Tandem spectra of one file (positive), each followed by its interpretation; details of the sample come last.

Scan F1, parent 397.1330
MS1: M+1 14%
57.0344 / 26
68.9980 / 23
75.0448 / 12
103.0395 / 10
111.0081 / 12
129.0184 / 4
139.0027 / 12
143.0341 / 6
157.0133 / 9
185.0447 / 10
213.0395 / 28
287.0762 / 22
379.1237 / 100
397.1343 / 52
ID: Precursor loses H2O to 379.1237. Formula candidates: C15H25O12+ (score 0.86, explains 92%). Under C15H25O12+: fragments: 379.1237 C15H23O11+, 287.0762 C12H15O8+, 213.0395 C9H9O6+, 185.0447 C8H9O5+, 157.0133 C6H5O5+, 143.0341 C6H7O4+, 129.0184 C5H5O4+, 111.0081 C5H3O3+, 103.0395 C4H7O3+, 75.0448 C3H7O2+, 68.9980 C3HO2+, 57.0344 C3H5O+. It comes off at 6.8 min.

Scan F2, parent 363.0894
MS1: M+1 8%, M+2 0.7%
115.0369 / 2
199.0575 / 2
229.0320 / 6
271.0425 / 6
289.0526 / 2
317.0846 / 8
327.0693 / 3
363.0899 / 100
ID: Tentative composition C12H20NaO11+. Confidence 0.63. It comes off at 6.8 min.
Annotated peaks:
- m/z 115.0369 C3H8NaO3+
- m/z 199.0575 C7H12NaO5+
- m/z 229.0320 C7H10NaO7+
- m/z 271.0425 C9H12NaO8+ loss of C3H8O3
- m/z 317.0846 C11H18NaO9+ loss of CH2O2
- m/z 363.0899 C12H20NaO11+ precursor

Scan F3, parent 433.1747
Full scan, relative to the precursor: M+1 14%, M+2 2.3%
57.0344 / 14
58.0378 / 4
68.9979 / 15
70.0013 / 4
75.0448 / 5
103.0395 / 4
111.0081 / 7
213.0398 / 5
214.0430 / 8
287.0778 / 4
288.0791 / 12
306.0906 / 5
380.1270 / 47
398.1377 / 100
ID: Tentative composition C15H30NO13+. The selected precursor is its M+1 isotope peak. It comes off at 6.9 min.

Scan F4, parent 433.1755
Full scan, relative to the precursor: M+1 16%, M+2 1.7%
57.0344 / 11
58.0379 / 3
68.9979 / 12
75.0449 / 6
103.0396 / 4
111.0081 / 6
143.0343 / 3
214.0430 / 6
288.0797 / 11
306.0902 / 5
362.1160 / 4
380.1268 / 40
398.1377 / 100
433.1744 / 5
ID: Tentative composition C15H30NO13+. The selected precursor is its M+1 isotope peak. It comes off at 7.0 min.

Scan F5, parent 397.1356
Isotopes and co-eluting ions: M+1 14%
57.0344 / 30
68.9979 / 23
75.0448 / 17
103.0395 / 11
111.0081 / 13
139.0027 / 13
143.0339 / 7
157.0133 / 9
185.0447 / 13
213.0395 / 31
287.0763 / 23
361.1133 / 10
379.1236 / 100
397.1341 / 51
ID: Formula candidates: C15H25O12+ (score 0.89, explains 87%). Under C15H25O12+: peaks explained: 379.1236 C15H23O11+, 361.1133 C15H21O10+, 287.0763 C12H15O8+, 213.0395 C9H9O6+, 185.0447 C8H9O5+, 157.0133 C6H5O5+, 143.0339 C6H7O4+, 111.0081 C5H3O3+, 103.0395 C4H7O3+, 75.0448 C3H7O2+, 68.9979 C3HO2+, 57.0344 C3H5O+. It comes off at 7.0 min.

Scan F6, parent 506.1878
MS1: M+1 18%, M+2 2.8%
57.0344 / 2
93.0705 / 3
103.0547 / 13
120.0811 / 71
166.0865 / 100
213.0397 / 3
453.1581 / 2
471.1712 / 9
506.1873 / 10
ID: By mass alone: 120.0811 C8H10N+, 103.0547 C8H7+. Possible markers: 120.0811 (phenylalanine immonium). It comes off at 7.0 min.

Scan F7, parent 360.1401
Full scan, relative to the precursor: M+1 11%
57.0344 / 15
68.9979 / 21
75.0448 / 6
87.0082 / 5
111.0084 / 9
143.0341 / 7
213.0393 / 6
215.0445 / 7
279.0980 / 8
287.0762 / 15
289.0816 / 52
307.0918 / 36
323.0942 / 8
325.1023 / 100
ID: By mass alone: 111.0084 C5H3O3+, 75.0448 C3H7O2+. It comes off at 7.1 min.

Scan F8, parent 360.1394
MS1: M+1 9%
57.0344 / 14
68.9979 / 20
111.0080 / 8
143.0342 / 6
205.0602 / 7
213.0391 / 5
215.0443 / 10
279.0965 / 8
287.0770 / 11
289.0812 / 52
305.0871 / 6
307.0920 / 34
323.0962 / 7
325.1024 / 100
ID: Precursor loses H2O + NH3 to 325.1024. By mass alone: 111.0080 C5H3O3+. It comes off at 7.1 min.

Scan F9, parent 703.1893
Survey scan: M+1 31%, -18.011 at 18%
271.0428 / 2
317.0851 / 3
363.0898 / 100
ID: Formula candidates: C24H40NaO22+ (score 0.18, explains 93%). It comes off at 7.2 min.

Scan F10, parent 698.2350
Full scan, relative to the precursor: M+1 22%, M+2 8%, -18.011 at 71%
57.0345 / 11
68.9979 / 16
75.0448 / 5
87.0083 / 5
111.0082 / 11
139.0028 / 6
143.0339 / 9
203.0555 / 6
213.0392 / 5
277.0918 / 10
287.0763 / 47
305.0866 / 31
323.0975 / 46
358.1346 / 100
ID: Tentative composition C24H44NO22+. This ion alone may not settle the call. Confidence 0.74. It comes off at 7.2 min.
Annotated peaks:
- m/z 57.0345 C3H5O+
- m/z 68.9979 C3HO2+
- m/z 75.0448 C3H7O2+
- m/z 87.0083 C3H3O3+
- m/z 111.0082 C5H3O3+
- m/z 143.0339 C6H7O4+
- m/z 203.0555 C8H11O6+
- m/z 213.0392 C9H9O6+
- m/z 277.0918 C11H17O8+
- m/z 287.0763 C12H15O8+
- m/z 305.0866 C12H17O9+
- m/z 323.0975 C12H19O10+
- m/z 358.1346 C12H24NO11+

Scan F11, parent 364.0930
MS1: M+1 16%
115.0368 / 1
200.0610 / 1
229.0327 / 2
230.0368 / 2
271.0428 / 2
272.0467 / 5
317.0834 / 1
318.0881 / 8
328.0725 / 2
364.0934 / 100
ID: Precursor loses 2 H2O to 328.0725, CH2O2 to 318.0881. It comes off at 7.2 min.

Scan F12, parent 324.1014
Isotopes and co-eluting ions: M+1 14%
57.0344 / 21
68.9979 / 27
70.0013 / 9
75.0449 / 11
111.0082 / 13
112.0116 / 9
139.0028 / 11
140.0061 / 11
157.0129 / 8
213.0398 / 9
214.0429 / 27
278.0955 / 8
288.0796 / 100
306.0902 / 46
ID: Tentative composition C12H19O10+. The selected precursor is its M+1 isotope peak. It comes off at 7.2 min.

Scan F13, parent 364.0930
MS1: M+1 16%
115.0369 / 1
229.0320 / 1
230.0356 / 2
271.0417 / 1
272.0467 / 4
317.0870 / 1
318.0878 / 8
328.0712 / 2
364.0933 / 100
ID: Precursor loses CH2O2 to 318.0878. Formula candidates: C15H20NNaO6P+ (score 0.21, explains 81%). It comes off at 7.2 min.

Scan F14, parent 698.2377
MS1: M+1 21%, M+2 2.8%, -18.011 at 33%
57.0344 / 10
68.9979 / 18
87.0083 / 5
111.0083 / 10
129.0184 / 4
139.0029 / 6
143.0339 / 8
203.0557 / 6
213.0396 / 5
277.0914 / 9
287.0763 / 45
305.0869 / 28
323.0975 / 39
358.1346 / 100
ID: C24H44NO22+; most likely C12H20O11 as [2M+NH4]+. No structure assigned. This ion alone may not settle the call. Confidence 0.87. It comes off at 7.2 min.
Annotated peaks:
- m/z 57.0344 C3H5O+
- m/z 68.9979 C3HO2+
- m/z 87.0083 C3H3O3+
- m/z 111.0083 C5H3O3+
- m/z 129.0184 C5H5O4+
- m/z 143.0339 C6H7O4+
- m/z 203.0557 C8H11O6+
- m/z 213.0396 C9H9O6+
- m/z 287.0763 C12H15O8+
- m/z 305.0869 C12H17O9+
- m/z 323.0975 C12H19O10+
- m/z 358.1346 C12H24NO11+

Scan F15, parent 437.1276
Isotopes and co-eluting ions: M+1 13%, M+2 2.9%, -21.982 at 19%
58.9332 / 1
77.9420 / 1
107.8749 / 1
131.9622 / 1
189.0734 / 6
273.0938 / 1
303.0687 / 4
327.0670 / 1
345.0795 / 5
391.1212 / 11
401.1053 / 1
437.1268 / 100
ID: C15H26NaO13+; most likely C15H26O13 as [M+Na]+. No structure assigned. Confidence 0.79. It comes off at 7.3 min.
Annotated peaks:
- m/z 189.0734 C6H14NaO5+
- m/z 303.0687 C10H16NaO9+
- m/z 345.0795 C12H18NaO10+ loss of C3H8O3
- m/z 391.1212 C14H24NaO11+ loss of CH2O2
- m/z 437.1268 C15H26NaO13+ precursor

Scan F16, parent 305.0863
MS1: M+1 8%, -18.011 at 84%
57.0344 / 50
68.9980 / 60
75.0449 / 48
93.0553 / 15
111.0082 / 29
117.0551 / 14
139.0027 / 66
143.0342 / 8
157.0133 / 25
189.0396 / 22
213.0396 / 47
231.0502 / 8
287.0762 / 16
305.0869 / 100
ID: Tentative composition C12H17O9+. Confidence 0.67. It comes off at 7.3 min.
Annotated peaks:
- m/z 57.0344 C3H5O+
- m/z 68.9980 C3HO2+
- m/z 75.0449 C3H7O2+
- m/z 93.0553 C3H9O3+
- m/z 111.0082 C5H3O3+
- m/z 117.0551 C5H9O3+
- m/z 143.0342 C6H7O4+
- m/z 157.0133 C6H5O5+
- m/z 189.0396 C7H9O6+
- m/z 213.0396 C9H9O6+ loss of C3H8O3
- m/z 231.0502 C9H11O7+ loss of C3H6O2
- m/z 287.0762 C12H15O8+ loss of H2O
- m/z 305.0869 C12H17O9+ precursor
Structure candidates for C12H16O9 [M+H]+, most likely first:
- O=C(CC(O)(CC(=O)OCC1CO1)C(=O)O)OCC1CO1: 8%
- O=C(O)CC(O)(CC(=O)OCC1CO1)C(=O)OCC1CO1: 3%
- bis(2,3-dihydroxypropyl) furan-2,5-dicarboxylate, O=C(OCC(O)CO)c1ccc(C(=O)OCC(O)CO)o1: 3%
- none of these: 86%

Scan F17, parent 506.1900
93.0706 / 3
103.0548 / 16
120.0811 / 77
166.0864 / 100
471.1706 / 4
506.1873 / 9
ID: By mass alone: 120.0811 C8H10N+, 103.0548 C8H7+. Possible markers: 120.0811 (phenylalanine immonium). Formula candidates: C25H29N3NaO7+ (score 0.25, explains 87%). The spectrum may be mixed. It comes off at 7.3 min.

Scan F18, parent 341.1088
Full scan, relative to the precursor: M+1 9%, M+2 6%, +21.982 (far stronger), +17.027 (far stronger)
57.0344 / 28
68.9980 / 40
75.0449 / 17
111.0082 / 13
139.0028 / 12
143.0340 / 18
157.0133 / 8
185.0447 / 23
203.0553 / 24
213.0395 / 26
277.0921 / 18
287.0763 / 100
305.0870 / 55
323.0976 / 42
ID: Tentatively O=C(CC(O)(CC(=O)OCC(O)CO)C(=O)O)OCC(O)CO or a related isomer (C12H20O11, [M+H]+). Confidence 0.50. It comes off at 7.3 min.
Annotated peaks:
- m/z 57.0344 C3H5O+
- m/z 68.9980 C3HO2+
- m/z 75.0449 C3H7O2+
- m/z 111.0082 C5H3O3+
- m/z 143.0340 C6H7O4+
- m/z 157.0133 C6H5O5+
- m/z 185.0447 C8H9O5+
- m/z 203.0553 C8H11O6+
- m/z 213.0395 C9H9O6+
- m/z 277.0921 C11H17O8+ loss of CH2O2 + H2O
- m/z 287.0763 C12H15O8+ loss of 3 H2O
- m/z 305.0870 C12H17O9+ loss of 2 H2O
- m/z 323.0976 C12H19O10+ loss of H2O
Structure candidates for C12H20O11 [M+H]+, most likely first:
- O=C(CC(O)(CC(=O)OCC(O)CO)C(=O)O)OCC(O)CO: 31%
- O=C(O)CC(O)(CC(=O)OCC(O)CO)C(=O)OCC(O)CO: 26%
- none of these: 43%

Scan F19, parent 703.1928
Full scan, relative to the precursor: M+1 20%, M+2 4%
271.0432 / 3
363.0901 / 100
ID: C24H40NaO22+; most likely C12H20O11 as [2M+Na]+. No structure assigned. This ion alone may not settle the call. Confidence 0.78. It comes off at 7.3 min.
Annotated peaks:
- m/z 363.0901 C12H20NaO11+

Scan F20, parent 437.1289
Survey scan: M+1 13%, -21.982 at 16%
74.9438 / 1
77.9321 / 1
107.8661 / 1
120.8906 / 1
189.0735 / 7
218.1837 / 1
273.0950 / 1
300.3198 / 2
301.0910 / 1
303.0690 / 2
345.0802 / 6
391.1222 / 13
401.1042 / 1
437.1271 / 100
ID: C15H26NaO13+; most likely C15H26O13 as [M+Na]+. No structure assigned. Confidence 0.79. It comes off at 7.4 min.
Annotated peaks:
- m/z 189.0735 C6H14NaO5+
- m/z 273.0950 C10H18NaO7+
- m/z 301.0910 C11H18NaO8+
- m/z 303.0690 C10H16NaO9+
- m/z 345.0802 C12H18NaO10+ loss of C3H8O3
- m/z 391.1222 C14H24NaO11+ loss of CH2O2
- m/z 437.1271 C15H26NaO13+ precursor

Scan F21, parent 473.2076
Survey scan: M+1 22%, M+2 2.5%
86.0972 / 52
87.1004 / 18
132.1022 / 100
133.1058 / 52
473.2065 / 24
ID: By mass alone: 132.1022 C6H14NO2+, 86.0972 C5H12N+. Possible markers: 86.0972 (leucine or isoleucine immonium). It comes off at 7.5 min.

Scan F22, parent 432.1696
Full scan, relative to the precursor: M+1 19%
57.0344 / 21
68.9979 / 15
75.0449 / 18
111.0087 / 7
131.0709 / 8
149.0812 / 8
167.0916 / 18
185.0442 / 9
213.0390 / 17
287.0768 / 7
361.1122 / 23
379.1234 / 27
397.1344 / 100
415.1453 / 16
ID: Tentatively O=C(CC(O)(CC(=O)OCC(O)CO)C(=O)OCC(O)CO)OCC(O)CO (C15H26O13, [M+NH4]+). Confidence 0.66. It comes off at 7.5 min.
Annotated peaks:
- m/z 57.0344 C3H5O+
- m/z 68.9979 C3HO2+
- m/z 75.0449 C3H7O2+
- m/z 111.0087 C5H3O3+
- m/z 131.0709 C6H11O3+
- m/z 149.0812 C6H13O4+
- m/z 167.0916 C6H15O5+
- m/z 185.0442 C8H9O5+
- m/z 287.0768 C12H15O8+
- m/z 379.1234 C15H23O11+ loss of 2 H2O + NH3
- m/z 397.1344 C15H25O12+ loss of H2O + NH3
- m/z 415.1453 C15H27O13+ loss of NH3
Structure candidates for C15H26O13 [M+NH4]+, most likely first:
- O=C(CC(O)(CC(=O)OCC(O)CO)C(=O)OCC(O)CO)OCC(O)CO: 66%
- none of these: 34%

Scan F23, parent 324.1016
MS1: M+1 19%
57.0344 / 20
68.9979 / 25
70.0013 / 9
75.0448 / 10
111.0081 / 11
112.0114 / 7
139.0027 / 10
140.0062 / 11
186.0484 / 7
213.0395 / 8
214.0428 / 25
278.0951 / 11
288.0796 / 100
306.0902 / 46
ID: Tentative composition C12H19O10+. The selected precursor is its M+1 isotope peak. It comes off at 7.5 min.

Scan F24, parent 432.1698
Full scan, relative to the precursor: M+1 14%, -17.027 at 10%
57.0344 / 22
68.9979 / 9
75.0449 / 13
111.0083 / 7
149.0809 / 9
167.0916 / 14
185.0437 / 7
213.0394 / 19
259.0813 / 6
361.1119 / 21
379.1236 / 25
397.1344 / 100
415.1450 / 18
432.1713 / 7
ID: Tentatively O=C(CC(O)(CC(=O)OCC(O)CO)C(=O)OCC(O)CO)OCC(O)CO (C15H26O13, [M+NH4]+). Confidence 0.66. It comes off at 7.6 min.
Annotated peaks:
- m/z 57.0344 C3H5O+
- m/z 68.9979 C3HO2+
- m/z 75.0449 C3H7O2+
- m/z 111.0083 C5H3O3+
- m/z 149.0809 C6H13O4+
- m/z 167.0916 C6H15O5+
- m/z 213.0394 C9H9O6+
- m/z 379.1236 C15H23O11+ loss of 2 H2O + NH3
- m/z 397.1344 C15H25O12+ loss of H2O + NH3
- m/z 415.1450 C15H27O13+ loss of NH3
- m/z 432.1713 C15H30NO13+ precursor
Structure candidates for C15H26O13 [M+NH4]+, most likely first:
- O=C(CC(O)(CC(=O)OCC(O)CO)C(=O)OCC(O)CO)OCC(O)CO: 66%
- none of these: 34%

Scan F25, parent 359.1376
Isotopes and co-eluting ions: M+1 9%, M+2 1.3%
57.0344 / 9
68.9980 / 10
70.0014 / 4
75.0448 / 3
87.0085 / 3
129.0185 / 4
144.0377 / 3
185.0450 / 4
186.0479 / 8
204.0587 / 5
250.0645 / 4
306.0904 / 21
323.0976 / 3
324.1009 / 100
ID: Tentative composition C12H24NO11+. The selected precursor is its M+1 isotope peak. It comes off at 8.2 min.

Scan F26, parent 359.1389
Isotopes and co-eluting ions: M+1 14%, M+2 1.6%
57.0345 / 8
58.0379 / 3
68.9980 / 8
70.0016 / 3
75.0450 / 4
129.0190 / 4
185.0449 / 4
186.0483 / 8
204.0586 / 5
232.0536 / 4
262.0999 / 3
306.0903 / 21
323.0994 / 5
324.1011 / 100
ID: Tentative composition C12H24NO11+. The selected precursor is its M+1 isotope peak. It comes off at 8.3 min.

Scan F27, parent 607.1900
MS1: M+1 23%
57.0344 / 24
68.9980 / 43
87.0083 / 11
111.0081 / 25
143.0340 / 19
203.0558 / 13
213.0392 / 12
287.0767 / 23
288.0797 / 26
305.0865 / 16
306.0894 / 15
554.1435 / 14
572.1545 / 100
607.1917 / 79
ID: Tentative composition C21H36NO19+. The selected precursor is its M+1 isotope peak. Confidence 0.70. It comes off at 9.1 min.

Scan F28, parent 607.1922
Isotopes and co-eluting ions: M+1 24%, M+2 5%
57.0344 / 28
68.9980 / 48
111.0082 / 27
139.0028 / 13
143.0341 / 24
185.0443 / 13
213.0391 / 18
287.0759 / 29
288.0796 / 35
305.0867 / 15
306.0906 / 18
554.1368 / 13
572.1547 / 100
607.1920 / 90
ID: C21H36NO19+; most likely C21H32O19 as [M+NH4]+. No structure assigned. Likely class: Carboxylic acids and derivatives. The selected precursor is its M+1 isotope peak. Confidence 0.86. It comes off at 9.1 min.

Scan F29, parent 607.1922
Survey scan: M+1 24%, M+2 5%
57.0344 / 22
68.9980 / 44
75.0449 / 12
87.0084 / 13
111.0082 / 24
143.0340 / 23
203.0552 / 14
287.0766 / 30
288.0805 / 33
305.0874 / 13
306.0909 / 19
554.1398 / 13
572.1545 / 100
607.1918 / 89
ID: C21H36NO19+; most likely C21H32O19 as [M+NH4]+. No structure assigned. Likely class: Carboxylic acids and derivatives. The selected precursor is its M+1 isotope peak. Confidence 0.87. It comes off at 9.1 min.

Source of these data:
Organism: Homo sapiens
Mass spectrometer: Thermo Q Exactive HF hybrid Orbitrap
Time: infancy
Material: feces
Clinical group: not peanut allergic (tolerant)
Run details: allergic infant: Tolerant infant; chromatography: HILIC; SeQuant ZIC-pHILIC (150 x 2.1 mm,5um)
Title: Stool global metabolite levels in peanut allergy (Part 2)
